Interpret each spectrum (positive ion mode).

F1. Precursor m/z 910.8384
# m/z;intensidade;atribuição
161.1323;194;C12H17+
197.1314;229;C15H17+
236.2449;224;
308.2379;212;
310.9750;225;
369.3504;999;C27H45+
647.6209;219;
-> A weak lead: CE 36:6, C63H104O2, [M+NH4]+. Confidence 0.51.

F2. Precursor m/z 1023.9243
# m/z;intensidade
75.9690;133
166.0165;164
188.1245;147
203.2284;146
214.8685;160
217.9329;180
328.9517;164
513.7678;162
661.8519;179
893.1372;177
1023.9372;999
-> The ion is C65H124NaO6+. This ion alone may not settle the call. Much of the strong signal is not assigned to this ion.

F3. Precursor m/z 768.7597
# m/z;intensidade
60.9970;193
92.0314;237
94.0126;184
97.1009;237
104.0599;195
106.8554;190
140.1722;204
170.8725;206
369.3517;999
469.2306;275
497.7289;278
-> Ion formula probably C52H98NO2+. Much of the strong signal is not assigned to this ion.

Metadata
Source: Homo sapiens
MS platform: Thermo Q Exactive Orbitrap
Sample metadata: strain: CWR22res; material: prostate cancer cells; extract: butanol-methanol 1:1; genotype: THEM6 overexpression; chromatography: Reversed phase; Acquity CSH C18 (100 x 2.1mm, 1.7um); condition: CWR22res_T6_OE
Data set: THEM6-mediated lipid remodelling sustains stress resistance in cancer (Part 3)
